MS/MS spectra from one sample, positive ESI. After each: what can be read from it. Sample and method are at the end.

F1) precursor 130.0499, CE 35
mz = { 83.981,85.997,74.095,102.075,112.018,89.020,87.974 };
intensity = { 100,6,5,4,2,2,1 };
Tentative composition C5H8NO3+. A better scan would help confirm this. Much of the strong signal is not assigned to this ion. Retention time: 11.6 min.

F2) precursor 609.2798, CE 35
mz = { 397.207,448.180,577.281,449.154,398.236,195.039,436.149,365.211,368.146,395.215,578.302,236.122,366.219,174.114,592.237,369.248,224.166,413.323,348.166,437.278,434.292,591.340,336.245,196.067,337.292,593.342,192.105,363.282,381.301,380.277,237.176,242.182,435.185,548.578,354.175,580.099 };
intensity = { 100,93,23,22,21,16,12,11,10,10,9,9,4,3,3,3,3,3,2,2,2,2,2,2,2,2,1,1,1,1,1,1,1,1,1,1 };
ion = ["","C26H26NO6+","","C21H25N2O9+","","C8H7N2O4+","","","","","","","","","","","","","","","","","","","","","","","","","","","","","",""]
Tentatively Reserpine, COC(=O)C1C2CC3c4[nH]c5cc(OC)ccc5c4CCN3CC2CC(OC(=O)c2cc(OC)c(OC)c(OC)c2)C1OC (C33H40N2O9, [M+H]+). Confidence 0.61. Retention time: 11.4 min.
Structure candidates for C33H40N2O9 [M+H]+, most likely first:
Reserpine, COC(=O)C1C2CC3c4[nH]c5cc(OC)ccc5c4CCN3CC2CC(OC(=O)c2cc(OC)c(OC)c(OC)c2)C1OC: 61%
Methoserpidine, COC(=O)C1C2CC3c4[nH]c5ccc(OC)cc5c4CCN3CC2CC(OC(=O)c2cc(OC)c(OC)c(OC)c2)C1OC: 9%
not listed: 30%

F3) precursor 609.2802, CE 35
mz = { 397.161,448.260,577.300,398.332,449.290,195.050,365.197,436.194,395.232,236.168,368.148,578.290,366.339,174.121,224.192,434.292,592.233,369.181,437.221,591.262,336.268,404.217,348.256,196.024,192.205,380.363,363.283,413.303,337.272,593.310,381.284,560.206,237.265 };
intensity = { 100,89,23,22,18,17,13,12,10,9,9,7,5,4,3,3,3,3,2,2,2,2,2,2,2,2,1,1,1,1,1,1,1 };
ion = ["","","","","","C6H11O7+","C20H29O6+","C22H30NO8+","C24H31N2O3+","","C21H22NO5+","","","","","","","","","","","","","","","","","","","","","",""]
Likely Reserpine, COC(=O)C1C2CC3c4[nH]c5cc(OC)ccc5c4CCN3CC2CC(OC(=O)c2cc(OC)c(OC)c(OC)c2)C1OC or a close isomer (C33H40N2O9, [M+H]+). A better scan would help confirm this. Confidence 0.76. Retention time: 11.6 min.
Structure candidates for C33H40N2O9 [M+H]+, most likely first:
Reserpine, COC(=O)C1C2CC3c4[nH]c5cc(OC)ccc5c4CCN3CC2CC(OC(=O)c2cc(OC)c(OC)c(OC)c2)C1OC: 13%
Methoserpidine, COC(=O)C1C2CC3c4[nH]c5ccc(OC)cc5c4CCN3CC2CC(OC(=O)c2cc(OC)c(OC)c(OC)c2)C1OC: 7%
not listed: 80%

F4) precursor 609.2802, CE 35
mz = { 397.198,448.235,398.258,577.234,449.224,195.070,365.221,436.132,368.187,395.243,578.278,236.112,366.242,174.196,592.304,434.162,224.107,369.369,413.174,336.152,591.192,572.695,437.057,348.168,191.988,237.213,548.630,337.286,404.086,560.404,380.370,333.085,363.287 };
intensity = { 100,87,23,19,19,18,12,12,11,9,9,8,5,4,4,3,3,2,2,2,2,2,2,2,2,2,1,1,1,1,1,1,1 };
ion = ["","C24H34NO7+","","","","","","","C22H26NO4+","C22H35O6+","","C9H18NO6+","C24H32NO2+","","","","","","","","","","","","","","","","","","","",""]
Tentatively Reserpine, COC(=O)C1C2CC3c4[nH]c5cc(OC)ccc5c4CCN3CC2CC(OC(=O)c2cc(OC)c(OC)c(OC)c2)C1OC (C33H40N2O9, [M+H]+). A better scan would help confirm this. Confidence 0.52. Retention time: 11.5 min.
Structure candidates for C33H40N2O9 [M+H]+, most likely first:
Reserpine, COC(=O)C1C2CC3c4[nH]c5cc(OC)ccc5c4CCN3CC2CC(OC(=O)c2cc(OC)c(OC)c(OC)c2)C1OC: 52%
Methoserpidine, COC(=O)C1C2CC3c4[nH]c5ccc(OC)cc5c4CCN3CC2CC(OC(=O)c2cc(OC)c(OC)c(OC)c2)C1OC: 21%
not listed: 27%

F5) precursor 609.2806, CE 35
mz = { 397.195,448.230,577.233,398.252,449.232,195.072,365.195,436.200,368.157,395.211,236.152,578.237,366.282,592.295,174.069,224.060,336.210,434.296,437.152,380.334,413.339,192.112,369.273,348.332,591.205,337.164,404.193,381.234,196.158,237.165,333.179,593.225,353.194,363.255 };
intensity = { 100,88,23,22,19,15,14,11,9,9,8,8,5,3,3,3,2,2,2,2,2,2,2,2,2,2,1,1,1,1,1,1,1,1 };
ion = ["","","","","","","","","","C27H27N2O+","","","C25H36NO+","","","","","","","","","","","","","","","","","","","","",""]
Tentatively Reserpine, COC(=O)C1C2CC3c4[nH]c5cc(OC)ccc5c4CCN3CC2CC(OC(=O)c2cc(OC)c(OC)c(OC)c2)C1OC (C33H40N2O9, [M+H]+). A better scan would help confirm this. Confidence 0.52. Retention time: 11.5 min.
Structure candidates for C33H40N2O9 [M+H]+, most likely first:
Reserpine, COC(=O)C1C2CC3c4[nH]c5cc(OC)ccc5c4CCN3CC2CC(OC(=O)c2cc(OC)c(OC)c(OC)c2)C1OC: 52%
Methoserpidine, COC(=O)C1C2CC3c4[nH]c5ccc(OC)cc5c4CCN3CC2CC(OC(=O)c2cc(OC)c(OC)c(OC)c2)C1OC: 21%
not listed: 27%

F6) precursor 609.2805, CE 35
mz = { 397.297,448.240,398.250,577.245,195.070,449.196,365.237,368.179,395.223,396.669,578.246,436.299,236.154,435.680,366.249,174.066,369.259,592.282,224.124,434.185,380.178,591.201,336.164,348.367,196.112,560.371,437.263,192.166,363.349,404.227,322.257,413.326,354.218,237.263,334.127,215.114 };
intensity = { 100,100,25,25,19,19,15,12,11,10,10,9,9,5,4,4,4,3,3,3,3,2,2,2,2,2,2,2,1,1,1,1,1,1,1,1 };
ion = ["","","","","","","","","C25H31O4+","","","","","","","","","","","","","","","","","","","","","","","","","","",""]
Tentative composition C33H41N2O9+. Confidence 0.52. Retention time: 11.7 min.
Structure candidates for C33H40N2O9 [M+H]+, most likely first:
Methoserpidine, COC(=O)C1C2CC3c4[nH]c5ccc(OC)cc5c4CCN3CC2CC(OC(=O)c2cc(OC)c(OC)c(OC)c2)C1OC: 23%
Reserpine, COC(=O)C1C2CC3c4[nH]c5cc(OC)ccc5c4CCN3CC2CC(OC(=O)c2cc(OC)c(OC)c(OC)c2)C1OC: 3%
not listed: 74%

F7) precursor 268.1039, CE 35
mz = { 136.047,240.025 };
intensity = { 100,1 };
Tentative composition C10H14N5O4+. Confidence 0.54. Retention time: 11.6 min.

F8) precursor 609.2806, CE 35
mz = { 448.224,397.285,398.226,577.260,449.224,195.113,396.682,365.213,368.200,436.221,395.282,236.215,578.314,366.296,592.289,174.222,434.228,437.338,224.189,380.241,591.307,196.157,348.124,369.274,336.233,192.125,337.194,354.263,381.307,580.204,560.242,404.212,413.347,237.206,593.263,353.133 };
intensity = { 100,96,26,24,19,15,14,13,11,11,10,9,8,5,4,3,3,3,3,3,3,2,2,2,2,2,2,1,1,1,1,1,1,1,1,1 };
ion = ["","","","C32H37N2O8+","","C10H15N2O2+","","","C26H26NO+","","","","","","","","","","","","","","","","","","","","","","","","","","",""]
Tentatively Reserpine, COC(=O)C1C2CC3c4[nH]c5cc(OC)ccc5c4CCN3CC2CC(OC(=O)c2cc(OC)c(OC)c(OC)c2)C1OC (C33H40N2O9, [M+H]+). A better scan would help confirm this. Confidence 0.51. Retention time: 11.6 min.
Structure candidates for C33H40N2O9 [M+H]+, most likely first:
Reserpine, COC(=O)C1C2CC3c4[nH]c5cc(OC)ccc5c4CCN3CC2CC(OC(=O)c2cc(OC)c(OC)c(OC)c2)C1OC: 51%
Methoserpidine, COC(=O)C1C2CC3c4[nH]c5ccc(OC)cc5c4CCN3CC2CC(OC(=O)c2cc(OC)c(OC)c(OC)c2)C1OC: 15%
not listed: 34%

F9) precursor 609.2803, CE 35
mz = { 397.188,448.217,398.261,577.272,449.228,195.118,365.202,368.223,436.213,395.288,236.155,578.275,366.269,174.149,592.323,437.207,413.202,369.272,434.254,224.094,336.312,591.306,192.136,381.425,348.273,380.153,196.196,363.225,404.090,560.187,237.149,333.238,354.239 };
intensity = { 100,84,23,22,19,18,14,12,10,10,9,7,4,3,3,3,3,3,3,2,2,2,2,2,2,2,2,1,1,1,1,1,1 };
ion = ["","","","","","C15H15+","C26H25N2+","C23H30NO3+","C26H30NO5+","","","","","","","","","","","","","","","","","","","","","","","",""]
Tentatively Reserpine, COC(=O)C1C2CC3c4[nH]c5cc(OC)ccc5c4CCN3CC2CC(OC(=O)c2cc(OC)c(OC)c(OC)c2)C1OC (C33H40N2O9, [M+H]+). A better scan would help confirm this. Confidence 0.52. Retention time: 11.7 min.
Structure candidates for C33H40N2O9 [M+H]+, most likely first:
Reserpine, COC(=O)C1C2CC3c4[nH]c5cc(OC)ccc5c4CCN3CC2CC(OC(=O)c2cc(OC)c(OC)c(OC)c2)C1OC: 52%
Methoserpidine, COC(=O)C1C2CC3c4[nH]c5ccc(OC)cc5c4CCN3CC2CC(OC(=O)c2cc(OC)c(OC)c(OC)c2)C1OC: 13%
COC(=O)C1C2CC3c4[nH]c5cc(CO)ccc5c4CCN3CC2CC(OC(=O)c2cc(OC)c(OC)c(OC)c2)C1OC: 3%
not listed: 32%

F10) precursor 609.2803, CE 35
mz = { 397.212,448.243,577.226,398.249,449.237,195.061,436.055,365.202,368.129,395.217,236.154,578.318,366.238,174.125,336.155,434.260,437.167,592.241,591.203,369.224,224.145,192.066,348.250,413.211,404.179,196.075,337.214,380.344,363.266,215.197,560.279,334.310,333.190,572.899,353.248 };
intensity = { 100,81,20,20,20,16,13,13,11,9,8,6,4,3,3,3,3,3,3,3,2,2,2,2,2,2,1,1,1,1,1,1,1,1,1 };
ion = ["","","","C28H32NO+","","C5H11N2O6+","","C26H25N2+","","C20H31N2O6+","","","","","","","","","","","","","","","","","","","","","","","","",""]
Tentatively Reserpine, COC(=O)C1C2CC3c4[nH]c5cc(OC)ccc5c4CCN3CC2CC(OC(=O)c2cc(OC)c(OC)c(OC)c2)C1OC (C33H40N2O9, [M+H]+). Confidence 0.56. Retention time: 11.4 min.
Structure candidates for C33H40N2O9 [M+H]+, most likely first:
Reserpine, COC(=O)C1C2CC3c4[nH]c5cc(OC)ccc5c4CCN3CC2CC(OC(=O)c2cc(OC)c(OC)c(OC)c2)C1OC: 56%
Methoserpidine, COC(=O)C1C2CC3c4[nH]c5ccc(OC)cc5c4CCN3CC2CC(OC(=O)c2cc(OC)c(OC)c(OC)c2)C1OC: 18%
COC(=O)C1=C(OC)C(OC(=O)c2cc(OC)c(OC)c(OC)c2)CC2CN3CCC4c5ccc(OC)cc5NC4C3CC12: 4%
not listed: 22%

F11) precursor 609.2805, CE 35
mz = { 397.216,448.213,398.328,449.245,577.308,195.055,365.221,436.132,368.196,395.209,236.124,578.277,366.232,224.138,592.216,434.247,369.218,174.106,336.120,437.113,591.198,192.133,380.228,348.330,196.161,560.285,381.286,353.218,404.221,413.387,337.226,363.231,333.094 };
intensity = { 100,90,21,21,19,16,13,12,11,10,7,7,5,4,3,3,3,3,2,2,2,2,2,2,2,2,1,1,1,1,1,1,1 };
ion = ["","C27H30NO5+","","","","C12H7N2O+","","","","","","","","","","","","","","","","","","","","","","","","","","",""]
Tentatively Reserpine, COC(=O)C1C2CC3c4[nH]c5cc(OC)ccc5c4CCN3CC2CC(OC(=O)c2cc(OC)c(OC)c(OC)c2)C1OC (C33H40N2O9, [M+H]+). Confidence 0.56. Retention time: 11.4 min.
Structure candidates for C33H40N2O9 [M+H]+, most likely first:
Reserpine, COC(=O)C1C2CC3c4[nH]c5cc(OC)ccc5c4CCN3CC2CC(OC(=O)c2cc(OC)c(OC)c(OC)c2)C1OC: 56%
Methoserpidine, COC(=O)C1C2CC3c4[nH]c5ccc(OC)cc5c4CCN3CC2CC(OC(=O)c2cc(OC)c(OC)c(OC)c2)C1OC: 25%
not listed: 19%

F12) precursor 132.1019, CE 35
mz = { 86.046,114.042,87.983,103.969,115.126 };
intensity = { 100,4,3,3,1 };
Tentative composition C6H14NO2+. Much of the strong signal is not assigned to this ion. Retention time: 11.7 min.

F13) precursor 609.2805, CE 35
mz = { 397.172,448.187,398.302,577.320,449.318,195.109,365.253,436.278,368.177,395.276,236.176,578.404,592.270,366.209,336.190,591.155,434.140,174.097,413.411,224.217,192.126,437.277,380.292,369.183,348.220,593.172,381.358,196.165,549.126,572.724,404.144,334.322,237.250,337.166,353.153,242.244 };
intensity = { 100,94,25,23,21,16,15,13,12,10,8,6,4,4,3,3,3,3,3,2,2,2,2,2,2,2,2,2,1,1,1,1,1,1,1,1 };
Tentatively Reserpine, COC(=O)C1C2CC3c4[nH]c5cc(OC)ccc5c4CCN3CC2CC(OC(=O)c2cc(OC)c(OC)c(OC)c2)C1OC (C33H40N2O9, [M+H]+). A better scan would help confirm this. Confidence 0.52. Retention time: 11.5 min.
Structure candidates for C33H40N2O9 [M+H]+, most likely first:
Reserpine, COC(=O)C1C2CC3c4[nH]c5cc(OC)ccc5c4CCN3CC2CC(OC(=O)c2cc(OC)c(OC)c(OC)c2)C1OC: 52%
Methoserpidine, COC(=O)C1C2CC3c4[nH]c5ccc(OC)cc5c4CCN3CC2CC(OC(=O)c2cc(OC)c(OC)c(OC)c2)C1OC: 15%
COC(=O)C1=C(OC)C(OC(=O)c2cc(OC)c(OC)c(OC)c2)CC2CN3CCC4c5ccc(OC)cc5NC4C3CC12: 3%
not listed: 30%

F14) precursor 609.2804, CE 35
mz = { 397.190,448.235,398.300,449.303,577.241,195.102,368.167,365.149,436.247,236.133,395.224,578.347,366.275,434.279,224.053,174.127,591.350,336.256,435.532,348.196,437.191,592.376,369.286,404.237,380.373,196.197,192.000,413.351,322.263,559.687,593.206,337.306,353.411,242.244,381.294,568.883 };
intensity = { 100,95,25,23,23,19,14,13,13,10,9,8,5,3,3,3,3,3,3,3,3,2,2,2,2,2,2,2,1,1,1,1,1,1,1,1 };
ion = ["C26H25N2O2+","C24H34NO7+","","C30H41O3+","","C11H15O3+","","C21H21N2O4+","C27H34NO4+","","","","","","","","","","","","","","","","","","","","","","","","","","",""]
Likely Reserpine, COC(=O)C1C2CC3c4[nH]c5cc(OC)ccc5c4CCN3CC2CC(OC(=O)c2cc(OC)c(OC)c(OC)c2)C1OC or a close isomer (C33H40N2O9, [M+H]+). A better scan would help confirm this. Confidence 0.80. Retention time: 11.6 min.
Structure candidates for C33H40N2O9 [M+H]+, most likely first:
Reserpine, COC(=O)C1C2CC3c4[nH]c5cc(OC)ccc5c4CCN3CC2CC(OC(=O)c2cc(OC)c(OC)c(OC)c2)C1OC: 13%
Methoserpidine, COC(=O)C1C2CC3c4[nH]c5ccc(OC)cc5c4CCN3CC2CC(OC(=O)c2cc(OC)c(OC)c(OC)c2)C1OC: 7%
not listed: 80%

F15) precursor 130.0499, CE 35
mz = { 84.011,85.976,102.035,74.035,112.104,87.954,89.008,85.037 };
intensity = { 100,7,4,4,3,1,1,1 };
Tentative composition C5H8NO3+. Much of the strong signal is not assigned to this ion. Retention time: 11.6 min.

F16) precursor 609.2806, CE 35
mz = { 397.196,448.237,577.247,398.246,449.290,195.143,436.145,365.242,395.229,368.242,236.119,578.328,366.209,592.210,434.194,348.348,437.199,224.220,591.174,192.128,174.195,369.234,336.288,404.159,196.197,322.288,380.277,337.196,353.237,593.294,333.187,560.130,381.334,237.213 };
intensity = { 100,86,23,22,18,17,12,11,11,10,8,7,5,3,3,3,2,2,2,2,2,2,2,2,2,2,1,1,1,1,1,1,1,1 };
ion = ["","","","C28H32NO+","","","","C20H33N2O4+","","C20H34NO5+","","","","","","","","","","","","","","","","","","","","","","","",""]
Tentatively Reserpine, COC(=O)C1C2CC3c4[nH]c5cc(OC)ccc5c4CCN3CC2CC(OC(=O)c2cc(OC)c(OC)c(OC)c2)C1OC (C33H40N2O9, [M+H]+). A better scan would help confirm this. Confidence 0.52. Retention time: 11.5 min.
Structure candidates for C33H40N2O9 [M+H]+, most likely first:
Reserpine, COC(=O)C1C2CC3c4[nH]c5cc(OC)ccc5c4CCN3CC2CC(OC(=O)c2cc(OC)c(OC)c(OC)c2)C1OC: 52%
Methoserpidine, COC(=O)C1C2CC3c4[nH]c5ccc(OC)cc5c4CCN3CC2CC(OC(=O)c2cc(OC)c(OC)c(OC)c2)C1OC: 21%
not listed: 27%

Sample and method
Species named by the depositors: Cucurbita maxima
MS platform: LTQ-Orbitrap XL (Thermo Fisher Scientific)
Sample: tissue: fruit; isolate: KDRI2022_SE67_CM0001; organism: Cucurbita maxima; treatment: boiled
Dataset: LC-MS analysis of boiled squash
